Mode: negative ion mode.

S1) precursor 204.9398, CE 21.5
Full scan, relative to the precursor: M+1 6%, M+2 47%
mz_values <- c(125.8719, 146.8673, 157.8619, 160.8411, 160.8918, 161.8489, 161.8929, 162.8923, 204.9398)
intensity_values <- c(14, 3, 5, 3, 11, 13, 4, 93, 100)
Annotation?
Reads as inorganic or metal-containing ion. Retention time: 2168 s.

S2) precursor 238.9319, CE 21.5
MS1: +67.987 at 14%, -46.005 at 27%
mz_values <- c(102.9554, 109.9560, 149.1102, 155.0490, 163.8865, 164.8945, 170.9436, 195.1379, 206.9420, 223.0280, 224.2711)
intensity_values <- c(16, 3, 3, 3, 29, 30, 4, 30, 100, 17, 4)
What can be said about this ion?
Reads as inorganic or metal-containing ion. Retention time: 2168 s.

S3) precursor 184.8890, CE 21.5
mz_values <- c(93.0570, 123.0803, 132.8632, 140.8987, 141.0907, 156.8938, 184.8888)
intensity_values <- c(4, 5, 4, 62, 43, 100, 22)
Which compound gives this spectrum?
Neutral losses: CO to 156.8938, CO2 to 140.8987. The spectrum may be mixed. Retention time: 2168 s.

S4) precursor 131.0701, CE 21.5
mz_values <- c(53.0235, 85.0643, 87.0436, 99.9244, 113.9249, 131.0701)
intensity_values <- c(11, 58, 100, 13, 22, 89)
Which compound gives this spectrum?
Neutral losses: CH2O2 to 85.0643. The spectrum may be mixed. Retention time: 2168 s.

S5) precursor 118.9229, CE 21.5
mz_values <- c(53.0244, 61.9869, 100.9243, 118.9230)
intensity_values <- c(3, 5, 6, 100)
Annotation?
Reads as inorganic or metal-containing ion. This scan alone may not settle the call. The spectrum may be mixed. Retention time: 2168 s.

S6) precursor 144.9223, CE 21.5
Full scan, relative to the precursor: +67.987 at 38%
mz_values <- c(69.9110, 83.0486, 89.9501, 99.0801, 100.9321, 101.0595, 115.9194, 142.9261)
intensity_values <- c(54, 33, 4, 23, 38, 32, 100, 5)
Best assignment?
Reads as inorganic or metal-containing ion. Retention time: 2169 s.

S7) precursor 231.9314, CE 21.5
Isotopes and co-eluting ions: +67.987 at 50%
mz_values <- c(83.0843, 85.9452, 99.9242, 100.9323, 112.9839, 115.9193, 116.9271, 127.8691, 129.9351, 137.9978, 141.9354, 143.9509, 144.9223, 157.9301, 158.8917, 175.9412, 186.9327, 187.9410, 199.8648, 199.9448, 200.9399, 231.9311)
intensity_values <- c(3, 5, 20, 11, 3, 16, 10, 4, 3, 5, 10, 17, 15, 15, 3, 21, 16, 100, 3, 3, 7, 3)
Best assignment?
Reads as inorganic or metal-containing ion. Retention time: 2169 s.

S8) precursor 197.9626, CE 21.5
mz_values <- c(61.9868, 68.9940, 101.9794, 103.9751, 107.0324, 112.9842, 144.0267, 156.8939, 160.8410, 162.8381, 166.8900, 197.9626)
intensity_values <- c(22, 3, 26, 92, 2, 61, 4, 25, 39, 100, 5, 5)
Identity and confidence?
Reads as inorganic or metal-containing ion. The spectrum may be mixed. Retention time: 2169 s.

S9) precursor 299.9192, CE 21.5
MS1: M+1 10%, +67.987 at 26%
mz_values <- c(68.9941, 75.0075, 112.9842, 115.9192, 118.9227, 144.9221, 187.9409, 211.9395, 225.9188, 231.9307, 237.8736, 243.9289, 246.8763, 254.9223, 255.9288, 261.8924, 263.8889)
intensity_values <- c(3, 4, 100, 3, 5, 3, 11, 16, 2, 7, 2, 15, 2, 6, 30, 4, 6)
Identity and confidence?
Reads as inorganic or metal-containing ion. Retention time: 2169 s.

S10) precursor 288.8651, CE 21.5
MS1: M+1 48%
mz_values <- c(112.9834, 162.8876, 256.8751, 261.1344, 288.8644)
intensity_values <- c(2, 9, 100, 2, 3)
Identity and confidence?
Reads as inorganic or metal-containing ion. This scan alone may not settle the call. Retention time: 2169 s.

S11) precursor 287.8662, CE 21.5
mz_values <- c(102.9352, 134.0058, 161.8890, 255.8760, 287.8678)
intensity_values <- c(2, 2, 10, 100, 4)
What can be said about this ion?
Reads as inorganic or metal-containing ion. Retention time: 2169 s.

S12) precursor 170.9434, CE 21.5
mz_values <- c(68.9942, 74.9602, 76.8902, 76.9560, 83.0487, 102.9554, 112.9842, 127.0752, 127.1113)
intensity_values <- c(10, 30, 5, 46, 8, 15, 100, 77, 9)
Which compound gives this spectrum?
Reads as inorganic or metal-containing ion. The spectrum may be mixed. Retention time: 2170 s.

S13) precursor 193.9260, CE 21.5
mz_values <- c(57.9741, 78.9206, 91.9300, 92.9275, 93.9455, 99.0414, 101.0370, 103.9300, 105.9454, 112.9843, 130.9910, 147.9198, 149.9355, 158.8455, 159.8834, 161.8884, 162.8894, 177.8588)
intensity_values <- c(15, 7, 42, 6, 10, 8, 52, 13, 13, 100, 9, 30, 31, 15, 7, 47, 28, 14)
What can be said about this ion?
Reads as inorganic or metal-containing ion. The spectrum may be mixed. Retention time: 2170 s.

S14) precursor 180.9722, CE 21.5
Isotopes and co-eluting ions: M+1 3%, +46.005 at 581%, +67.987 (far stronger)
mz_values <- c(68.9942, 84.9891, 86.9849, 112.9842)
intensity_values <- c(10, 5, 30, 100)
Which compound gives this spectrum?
Reads as inorganic or metal-containing ion. Retention time: 2170 s.

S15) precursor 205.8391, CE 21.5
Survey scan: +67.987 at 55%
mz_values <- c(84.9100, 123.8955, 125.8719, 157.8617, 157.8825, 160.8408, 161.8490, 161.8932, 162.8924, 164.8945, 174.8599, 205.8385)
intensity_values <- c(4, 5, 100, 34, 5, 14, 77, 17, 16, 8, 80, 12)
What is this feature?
Reads as inorganic or metal-containing ion. Retention time: 2171 s.

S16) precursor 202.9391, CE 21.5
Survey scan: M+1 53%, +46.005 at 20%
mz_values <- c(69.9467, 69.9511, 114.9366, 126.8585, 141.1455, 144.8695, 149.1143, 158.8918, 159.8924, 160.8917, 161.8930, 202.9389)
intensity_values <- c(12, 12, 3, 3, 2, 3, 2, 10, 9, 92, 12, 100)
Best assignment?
Reads as inorganic or metal-containing ion. Retention time: 2171 s.

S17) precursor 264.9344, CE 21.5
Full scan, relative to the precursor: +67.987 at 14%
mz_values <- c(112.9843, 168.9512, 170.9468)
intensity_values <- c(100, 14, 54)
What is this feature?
Reads as inorganic or metal-containing ion. Retention time: 2171 s.

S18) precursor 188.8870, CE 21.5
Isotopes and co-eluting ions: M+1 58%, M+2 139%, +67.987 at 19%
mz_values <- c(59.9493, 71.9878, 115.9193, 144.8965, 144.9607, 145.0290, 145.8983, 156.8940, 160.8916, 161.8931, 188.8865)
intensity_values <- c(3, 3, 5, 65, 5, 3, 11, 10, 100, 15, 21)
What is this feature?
Reads as inorganic or metal-containing ion. Retention time: 2171 s.

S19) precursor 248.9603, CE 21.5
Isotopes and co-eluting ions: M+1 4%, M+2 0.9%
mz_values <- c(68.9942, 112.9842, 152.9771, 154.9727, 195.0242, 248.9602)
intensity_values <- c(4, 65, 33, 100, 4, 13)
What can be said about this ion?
Reads as inorganic or metal-containing ion. Retention time: 2172 s.

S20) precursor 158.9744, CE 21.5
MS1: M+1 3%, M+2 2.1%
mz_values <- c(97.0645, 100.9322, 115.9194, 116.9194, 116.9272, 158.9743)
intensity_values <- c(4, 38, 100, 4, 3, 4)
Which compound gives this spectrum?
Reads as inorganic or metal-containing ion. Retention time: 2172 s.

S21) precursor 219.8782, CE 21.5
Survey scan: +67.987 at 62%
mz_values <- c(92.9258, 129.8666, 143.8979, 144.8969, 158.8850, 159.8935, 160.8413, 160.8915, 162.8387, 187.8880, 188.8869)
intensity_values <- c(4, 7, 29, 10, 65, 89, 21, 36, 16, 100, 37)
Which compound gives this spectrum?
Reads as inorganic or metal-containing ion. Retention time: 2172 s.

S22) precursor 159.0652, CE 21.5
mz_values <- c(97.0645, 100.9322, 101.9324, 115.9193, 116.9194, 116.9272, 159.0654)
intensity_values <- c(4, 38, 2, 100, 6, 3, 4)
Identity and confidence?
Reads as inorganic or metal-containing ion. The spectrum may be mixed. Retention time: 2172 s.

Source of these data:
Sample origin: Solanum lycopersicum
Acquired on: Thermo Q Exactive Plus Orbitrap
This injection: treatment: hypoxia (48 h waterlogging); material: roots; extract: isopropanol/chloroform/methanol lipid extraction; strain: Moneymaker; method: C30 reversed phase, negative mode; chromatography: Reversed phase; Thermo Accucore C30 (150 x 2.1mm,2.6um)
Dataset: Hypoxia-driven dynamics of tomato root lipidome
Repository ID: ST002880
